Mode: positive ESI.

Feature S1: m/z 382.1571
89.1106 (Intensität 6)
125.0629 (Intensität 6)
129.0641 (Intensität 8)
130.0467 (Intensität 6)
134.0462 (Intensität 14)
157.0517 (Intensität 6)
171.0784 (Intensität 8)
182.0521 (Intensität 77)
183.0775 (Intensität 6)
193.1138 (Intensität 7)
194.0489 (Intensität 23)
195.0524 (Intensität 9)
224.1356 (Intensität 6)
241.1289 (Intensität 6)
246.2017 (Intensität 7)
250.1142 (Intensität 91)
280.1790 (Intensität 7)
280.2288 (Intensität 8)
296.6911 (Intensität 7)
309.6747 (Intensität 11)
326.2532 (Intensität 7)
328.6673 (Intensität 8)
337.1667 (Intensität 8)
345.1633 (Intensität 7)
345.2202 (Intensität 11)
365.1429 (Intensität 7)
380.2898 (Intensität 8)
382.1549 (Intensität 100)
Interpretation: Ion C16H24N5O4S+, likely [M+H]+ of C16H23N5O4S; structure open. Likely class: Purine nucleosides. RT 281 s.
Peak formulas, by exact mass: 382.1549 = C16H24N5O4S+ (precursor); 280.1790 = C13H22N5O2+; 250.1142 = C11H16N5S+; 224.1356 = C6H18N5O4+; 193.1138 = C6H17N4OS+; 183.0775 = C8H11N2O3+; 171.0784 = C7H11N2O3+; 157.0517 = C8H5N4+
Candidates for C16H23N5O4S [M+H]+, with the chance of each: 38% CSc1nc(NCC=C(C)C)c2ncn(C3OC(CO)C(O)C3O)c2n1; 7% C=C(C)CCNc1nc(SC)nc2c1ncn2C1OC(CO)C(O)C1O; 6% CSc1nc2c(NCC=C(C)C)ncnc2n1C1OC(CO)C(O)C1O; 49% something else

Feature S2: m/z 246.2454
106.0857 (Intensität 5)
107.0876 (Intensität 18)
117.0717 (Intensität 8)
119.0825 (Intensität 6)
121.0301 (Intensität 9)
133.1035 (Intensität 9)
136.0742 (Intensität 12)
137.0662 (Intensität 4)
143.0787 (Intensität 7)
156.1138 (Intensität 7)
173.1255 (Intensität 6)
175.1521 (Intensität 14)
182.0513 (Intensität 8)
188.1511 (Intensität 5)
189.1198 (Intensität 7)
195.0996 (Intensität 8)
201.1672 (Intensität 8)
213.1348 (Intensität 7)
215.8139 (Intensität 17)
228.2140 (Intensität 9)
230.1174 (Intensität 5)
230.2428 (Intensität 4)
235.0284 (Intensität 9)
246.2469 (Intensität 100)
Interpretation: Unknown. RT 281 s.

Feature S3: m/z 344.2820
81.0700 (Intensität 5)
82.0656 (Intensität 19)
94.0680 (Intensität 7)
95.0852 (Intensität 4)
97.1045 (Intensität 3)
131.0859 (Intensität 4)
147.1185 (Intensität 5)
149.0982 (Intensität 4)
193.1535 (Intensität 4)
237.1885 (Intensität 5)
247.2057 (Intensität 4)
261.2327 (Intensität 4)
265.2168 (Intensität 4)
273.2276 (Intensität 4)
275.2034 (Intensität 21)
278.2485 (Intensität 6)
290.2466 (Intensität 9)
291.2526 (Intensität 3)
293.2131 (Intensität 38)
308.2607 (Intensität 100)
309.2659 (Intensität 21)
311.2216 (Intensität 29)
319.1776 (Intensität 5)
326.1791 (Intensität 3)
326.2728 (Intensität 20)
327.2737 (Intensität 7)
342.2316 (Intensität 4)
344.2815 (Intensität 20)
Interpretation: Tentative composition C19H38NO4+. RT 282 s.
Peak formulas, by exact mass: 344.2815 = C19H38NO4+ (precursor); 326.2728 = C19H36NO3+; 308.2607 = C19H34NO2+; 278.2485 = C18H32NO+; 265.2168 = C17H29O2+; 147.1185 = C11H15+; 82.0656 = C5H8N+; 81.0700 = C6H9+

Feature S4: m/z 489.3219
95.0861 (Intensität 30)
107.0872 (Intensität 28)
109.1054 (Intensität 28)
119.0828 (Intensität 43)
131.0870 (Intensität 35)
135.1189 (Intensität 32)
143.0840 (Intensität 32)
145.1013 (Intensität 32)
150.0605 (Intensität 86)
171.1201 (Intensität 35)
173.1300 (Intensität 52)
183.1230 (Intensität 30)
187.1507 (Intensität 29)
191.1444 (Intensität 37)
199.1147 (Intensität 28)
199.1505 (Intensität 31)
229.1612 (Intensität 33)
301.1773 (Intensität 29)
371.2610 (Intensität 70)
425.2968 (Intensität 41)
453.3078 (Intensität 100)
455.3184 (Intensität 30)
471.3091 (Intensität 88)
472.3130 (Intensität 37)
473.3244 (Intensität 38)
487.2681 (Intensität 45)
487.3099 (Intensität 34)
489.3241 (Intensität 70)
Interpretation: Tentative composition C29H45O6+. RT 282 s.

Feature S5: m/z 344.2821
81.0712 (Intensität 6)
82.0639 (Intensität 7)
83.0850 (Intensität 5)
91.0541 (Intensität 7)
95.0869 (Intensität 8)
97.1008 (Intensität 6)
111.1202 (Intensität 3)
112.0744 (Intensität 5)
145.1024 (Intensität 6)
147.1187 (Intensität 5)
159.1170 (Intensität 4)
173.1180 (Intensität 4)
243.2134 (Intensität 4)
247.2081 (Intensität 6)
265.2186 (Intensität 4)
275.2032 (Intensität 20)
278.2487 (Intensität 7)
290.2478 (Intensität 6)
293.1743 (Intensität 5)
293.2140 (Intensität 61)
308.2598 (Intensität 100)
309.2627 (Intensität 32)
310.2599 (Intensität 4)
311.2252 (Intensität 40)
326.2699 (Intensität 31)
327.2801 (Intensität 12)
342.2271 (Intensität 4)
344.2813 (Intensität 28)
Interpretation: Tentative composition C19H38NO4+. A better scan would help confirm this. RT 283 s.

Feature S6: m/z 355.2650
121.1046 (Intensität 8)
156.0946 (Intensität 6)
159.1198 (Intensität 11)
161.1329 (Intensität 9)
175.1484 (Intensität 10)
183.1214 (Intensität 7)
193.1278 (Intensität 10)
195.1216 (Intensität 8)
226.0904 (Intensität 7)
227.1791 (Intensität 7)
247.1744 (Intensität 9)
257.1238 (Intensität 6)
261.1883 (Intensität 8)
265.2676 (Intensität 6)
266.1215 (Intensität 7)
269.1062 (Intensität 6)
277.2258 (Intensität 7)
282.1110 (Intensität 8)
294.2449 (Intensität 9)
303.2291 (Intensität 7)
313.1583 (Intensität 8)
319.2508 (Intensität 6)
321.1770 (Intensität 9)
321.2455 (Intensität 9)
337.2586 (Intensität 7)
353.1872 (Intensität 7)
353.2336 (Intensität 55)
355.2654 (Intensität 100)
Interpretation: Tentative composition C24H35O2+. RT 283 s.

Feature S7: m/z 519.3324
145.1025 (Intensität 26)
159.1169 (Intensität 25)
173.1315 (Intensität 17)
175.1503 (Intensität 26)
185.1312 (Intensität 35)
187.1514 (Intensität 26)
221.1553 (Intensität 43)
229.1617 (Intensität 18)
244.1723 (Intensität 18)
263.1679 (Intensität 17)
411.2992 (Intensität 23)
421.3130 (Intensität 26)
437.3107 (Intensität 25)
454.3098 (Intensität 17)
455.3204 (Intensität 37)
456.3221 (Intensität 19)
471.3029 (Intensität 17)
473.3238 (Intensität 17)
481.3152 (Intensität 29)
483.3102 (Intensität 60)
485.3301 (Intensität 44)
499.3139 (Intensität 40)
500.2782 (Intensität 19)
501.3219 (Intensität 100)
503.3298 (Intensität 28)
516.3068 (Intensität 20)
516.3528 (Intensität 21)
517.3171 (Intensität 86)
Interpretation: The ion is C30H47O7+. RT 284 s.

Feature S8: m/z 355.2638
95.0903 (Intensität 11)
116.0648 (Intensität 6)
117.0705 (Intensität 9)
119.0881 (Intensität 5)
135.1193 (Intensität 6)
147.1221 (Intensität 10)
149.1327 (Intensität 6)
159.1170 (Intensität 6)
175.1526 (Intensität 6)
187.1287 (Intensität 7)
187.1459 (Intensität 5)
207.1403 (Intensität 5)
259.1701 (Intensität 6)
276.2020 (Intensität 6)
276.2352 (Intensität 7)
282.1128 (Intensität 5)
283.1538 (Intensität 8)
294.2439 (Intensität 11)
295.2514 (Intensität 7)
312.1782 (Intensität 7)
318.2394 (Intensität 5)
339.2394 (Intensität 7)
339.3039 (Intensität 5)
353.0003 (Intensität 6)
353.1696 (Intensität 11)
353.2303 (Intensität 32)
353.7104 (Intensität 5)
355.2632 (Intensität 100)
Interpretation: Tentative composition C24H35O2+. RT 285 s.

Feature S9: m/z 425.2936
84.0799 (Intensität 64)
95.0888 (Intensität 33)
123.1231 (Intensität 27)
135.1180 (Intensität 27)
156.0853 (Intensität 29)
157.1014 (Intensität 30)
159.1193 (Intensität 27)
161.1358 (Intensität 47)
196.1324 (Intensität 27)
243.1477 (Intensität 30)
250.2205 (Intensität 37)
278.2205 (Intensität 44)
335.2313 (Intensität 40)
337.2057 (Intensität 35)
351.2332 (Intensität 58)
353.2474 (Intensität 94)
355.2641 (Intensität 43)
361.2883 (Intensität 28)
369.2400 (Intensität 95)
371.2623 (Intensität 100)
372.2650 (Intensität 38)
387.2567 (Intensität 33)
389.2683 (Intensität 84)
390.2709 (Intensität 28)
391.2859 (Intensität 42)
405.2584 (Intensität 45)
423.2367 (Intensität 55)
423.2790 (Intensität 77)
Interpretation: Precursor loses 3 H2O to 371.2623. Small ions: 135.1180 C10H15+, 84.0799 C5H10N+. Possible markers: 84.0799 (lysine or pipecolate immonium). RT 285 s.

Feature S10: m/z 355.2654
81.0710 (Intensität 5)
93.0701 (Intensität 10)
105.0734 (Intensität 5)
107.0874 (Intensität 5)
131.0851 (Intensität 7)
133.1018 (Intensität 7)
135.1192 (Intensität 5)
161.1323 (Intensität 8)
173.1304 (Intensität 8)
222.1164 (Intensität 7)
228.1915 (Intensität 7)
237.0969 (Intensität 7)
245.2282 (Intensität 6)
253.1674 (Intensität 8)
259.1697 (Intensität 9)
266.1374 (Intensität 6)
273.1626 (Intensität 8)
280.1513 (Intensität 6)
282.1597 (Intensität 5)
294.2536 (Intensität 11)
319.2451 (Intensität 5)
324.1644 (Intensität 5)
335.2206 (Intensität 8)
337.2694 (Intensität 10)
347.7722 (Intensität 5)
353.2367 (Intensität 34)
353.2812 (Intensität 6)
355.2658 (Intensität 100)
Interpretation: Tentative composition C24H35O2+. RT 286 s.

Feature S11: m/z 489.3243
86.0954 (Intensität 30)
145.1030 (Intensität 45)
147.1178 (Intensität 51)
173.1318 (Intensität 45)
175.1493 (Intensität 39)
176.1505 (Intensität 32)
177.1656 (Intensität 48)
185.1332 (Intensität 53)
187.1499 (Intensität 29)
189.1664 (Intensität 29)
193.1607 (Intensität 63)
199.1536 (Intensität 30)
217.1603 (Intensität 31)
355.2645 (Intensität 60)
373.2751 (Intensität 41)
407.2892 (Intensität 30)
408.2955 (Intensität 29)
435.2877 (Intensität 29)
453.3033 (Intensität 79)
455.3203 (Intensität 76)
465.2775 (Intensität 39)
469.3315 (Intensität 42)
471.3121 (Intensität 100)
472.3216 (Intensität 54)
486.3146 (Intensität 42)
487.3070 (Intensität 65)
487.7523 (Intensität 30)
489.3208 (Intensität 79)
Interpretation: Precursor loses H2O to 471.3121, 2 H2O to 453.3033. Small ions: 147.1178 C11H15+, 145.1030 C11H13+. RT 287 s.

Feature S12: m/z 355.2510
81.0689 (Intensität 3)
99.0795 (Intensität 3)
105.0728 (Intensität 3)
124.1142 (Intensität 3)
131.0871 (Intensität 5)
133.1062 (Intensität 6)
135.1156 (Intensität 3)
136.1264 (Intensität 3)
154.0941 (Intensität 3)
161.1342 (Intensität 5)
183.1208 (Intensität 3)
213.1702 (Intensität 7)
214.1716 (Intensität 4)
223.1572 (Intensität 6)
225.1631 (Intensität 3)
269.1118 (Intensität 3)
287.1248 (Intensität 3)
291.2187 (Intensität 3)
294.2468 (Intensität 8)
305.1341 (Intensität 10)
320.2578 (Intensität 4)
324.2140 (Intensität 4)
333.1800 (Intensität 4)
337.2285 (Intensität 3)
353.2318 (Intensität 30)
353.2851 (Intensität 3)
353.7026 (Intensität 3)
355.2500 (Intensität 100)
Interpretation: Small ions: 161.1342 C12H17+, 131.0871 C10H11+. RT 290 s.

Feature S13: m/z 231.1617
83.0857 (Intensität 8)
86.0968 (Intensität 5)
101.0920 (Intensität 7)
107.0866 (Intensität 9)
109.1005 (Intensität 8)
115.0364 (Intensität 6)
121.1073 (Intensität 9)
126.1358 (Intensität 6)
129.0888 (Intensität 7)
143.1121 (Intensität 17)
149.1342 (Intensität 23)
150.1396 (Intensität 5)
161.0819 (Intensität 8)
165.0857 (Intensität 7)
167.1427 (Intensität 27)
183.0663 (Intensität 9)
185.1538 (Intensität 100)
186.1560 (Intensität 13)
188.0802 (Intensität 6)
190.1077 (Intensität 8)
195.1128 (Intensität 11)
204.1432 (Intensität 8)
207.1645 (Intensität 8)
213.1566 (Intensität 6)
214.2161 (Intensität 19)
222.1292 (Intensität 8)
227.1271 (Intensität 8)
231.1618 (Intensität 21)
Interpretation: Ion C12H23O4+, likely [M+H]+ of C12H22O4; structure open. A better scan would help confirm this. RT 290 s.
Peak formulas, by exact mass: 231.1618 = C12H23O4+ (precursor); 185.1538 = C11H21O2+; 167.1427 = C11H19O+; 161.0819 = C7H13O4+; 149.1342 = C11H17+; 109.1005 = C8H13+; 107.0866 = C8H11+; 83.0857 = C6H11+

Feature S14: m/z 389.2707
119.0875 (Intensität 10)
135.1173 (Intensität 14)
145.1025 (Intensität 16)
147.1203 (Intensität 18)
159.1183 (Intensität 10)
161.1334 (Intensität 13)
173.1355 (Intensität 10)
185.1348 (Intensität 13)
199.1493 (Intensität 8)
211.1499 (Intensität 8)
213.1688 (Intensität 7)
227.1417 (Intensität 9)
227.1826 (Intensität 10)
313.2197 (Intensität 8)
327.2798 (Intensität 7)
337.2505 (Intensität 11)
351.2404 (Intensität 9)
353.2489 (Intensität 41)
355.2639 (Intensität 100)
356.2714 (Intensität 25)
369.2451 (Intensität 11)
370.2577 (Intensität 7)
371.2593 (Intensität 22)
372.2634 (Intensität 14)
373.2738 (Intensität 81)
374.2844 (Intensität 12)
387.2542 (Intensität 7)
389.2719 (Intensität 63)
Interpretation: The ion is C24H37O4+. RT 291 s.

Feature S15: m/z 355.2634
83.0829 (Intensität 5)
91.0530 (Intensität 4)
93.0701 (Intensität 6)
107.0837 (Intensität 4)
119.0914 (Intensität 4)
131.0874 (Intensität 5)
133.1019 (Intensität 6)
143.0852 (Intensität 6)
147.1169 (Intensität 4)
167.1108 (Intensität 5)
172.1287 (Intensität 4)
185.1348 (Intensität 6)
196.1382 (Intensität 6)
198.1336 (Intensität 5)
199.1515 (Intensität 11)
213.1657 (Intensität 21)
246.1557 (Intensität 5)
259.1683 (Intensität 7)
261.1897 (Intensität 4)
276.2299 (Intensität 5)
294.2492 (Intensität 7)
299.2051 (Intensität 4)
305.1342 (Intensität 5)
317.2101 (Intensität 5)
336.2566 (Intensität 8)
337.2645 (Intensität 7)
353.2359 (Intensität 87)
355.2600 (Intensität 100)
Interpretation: Small ions: 133.1019 C10H13+, 131.0874 C10H11+, 93.0701 C7H9+. RT 292 s.

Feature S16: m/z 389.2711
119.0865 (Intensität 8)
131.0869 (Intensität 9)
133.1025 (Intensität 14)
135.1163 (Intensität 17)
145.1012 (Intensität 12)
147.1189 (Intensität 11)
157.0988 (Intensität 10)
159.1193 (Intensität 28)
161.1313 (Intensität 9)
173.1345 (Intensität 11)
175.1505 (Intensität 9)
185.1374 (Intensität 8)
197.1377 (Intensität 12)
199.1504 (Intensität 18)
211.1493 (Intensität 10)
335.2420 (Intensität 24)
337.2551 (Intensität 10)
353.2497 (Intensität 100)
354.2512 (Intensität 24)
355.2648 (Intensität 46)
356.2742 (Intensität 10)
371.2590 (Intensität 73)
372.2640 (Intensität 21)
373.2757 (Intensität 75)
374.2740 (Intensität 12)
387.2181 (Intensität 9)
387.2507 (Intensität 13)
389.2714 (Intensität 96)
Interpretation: The ion is C24H37O4+. RT 294 s.

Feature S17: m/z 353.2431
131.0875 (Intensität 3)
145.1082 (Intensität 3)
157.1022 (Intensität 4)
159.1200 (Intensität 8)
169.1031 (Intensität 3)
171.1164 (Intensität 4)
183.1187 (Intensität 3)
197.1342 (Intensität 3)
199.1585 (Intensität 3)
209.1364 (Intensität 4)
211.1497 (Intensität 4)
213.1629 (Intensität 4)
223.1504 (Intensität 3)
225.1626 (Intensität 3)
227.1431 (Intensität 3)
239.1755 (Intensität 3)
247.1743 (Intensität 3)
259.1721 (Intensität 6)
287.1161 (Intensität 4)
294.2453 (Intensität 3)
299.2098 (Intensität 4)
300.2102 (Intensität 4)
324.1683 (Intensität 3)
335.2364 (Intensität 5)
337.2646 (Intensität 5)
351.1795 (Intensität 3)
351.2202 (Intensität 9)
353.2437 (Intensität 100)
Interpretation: Small ions: 145.1082 C5H13N4O+, 131.0875 C10H11+. RT 294 s.

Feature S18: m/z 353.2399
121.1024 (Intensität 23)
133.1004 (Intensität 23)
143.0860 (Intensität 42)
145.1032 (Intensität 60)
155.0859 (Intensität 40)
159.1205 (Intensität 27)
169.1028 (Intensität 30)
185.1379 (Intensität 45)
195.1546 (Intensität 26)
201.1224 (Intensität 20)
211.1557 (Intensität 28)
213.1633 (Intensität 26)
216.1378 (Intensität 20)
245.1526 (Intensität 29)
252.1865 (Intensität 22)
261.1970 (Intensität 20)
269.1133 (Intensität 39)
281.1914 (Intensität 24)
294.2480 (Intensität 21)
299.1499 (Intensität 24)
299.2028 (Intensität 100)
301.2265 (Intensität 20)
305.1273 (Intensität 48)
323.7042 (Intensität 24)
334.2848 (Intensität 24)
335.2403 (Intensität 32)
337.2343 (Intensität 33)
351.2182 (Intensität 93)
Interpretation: Small ions: 145.1032 C11H13+, 143.0860 C11H11+, 121.1024 C9H13+. RT 295 s.

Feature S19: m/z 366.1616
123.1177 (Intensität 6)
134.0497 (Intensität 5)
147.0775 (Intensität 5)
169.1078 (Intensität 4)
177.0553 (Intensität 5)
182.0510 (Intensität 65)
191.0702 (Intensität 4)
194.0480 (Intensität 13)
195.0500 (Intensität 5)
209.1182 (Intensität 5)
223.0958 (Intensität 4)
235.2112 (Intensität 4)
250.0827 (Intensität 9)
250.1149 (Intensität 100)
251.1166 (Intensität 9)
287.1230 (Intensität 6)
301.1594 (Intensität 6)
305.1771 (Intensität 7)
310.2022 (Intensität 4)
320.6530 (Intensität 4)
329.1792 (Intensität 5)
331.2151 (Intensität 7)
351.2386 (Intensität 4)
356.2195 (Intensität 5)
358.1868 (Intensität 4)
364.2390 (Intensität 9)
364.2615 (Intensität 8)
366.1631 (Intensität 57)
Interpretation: Tentative composition C16H24N5O3S+. RT 296 s.
Peak formulas, by exact mass: 366.1631 = C16H24N5O3S+ (precursor); 209.1182 = C12H17O3+; 182.0510 = C6H8N5S+; 177.0553 = C10H9O3+; 147.0775 = C5H11N2O3+; 123.1177 = C9H15+
Candidates for C16H23N5O3S [M+H]+, with the chance of each: 11% CSc1nc(NCC=C(C)C)c2ncn(C3OC(CO)CC3O)c2n1 (in silico); 3% CSc1nc(NCC=C(C)C)c2ncn(C3OC(C)C(O)C3O)c2n1 (in silico); 86% something else

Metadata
Organism or sample type: Mus musculus
Instrument: maXis
Sample: treatment: normal chow diet; antibiotics: none; strain: C57Bl/6; health: NASH, adenomas, CD8KO; extract: ethanol-water (9:1); genotype: Cd8a knockout; time: 11 months; material: feces; method: reverse phase C18, ESI positive, maXis Impact HD
Title: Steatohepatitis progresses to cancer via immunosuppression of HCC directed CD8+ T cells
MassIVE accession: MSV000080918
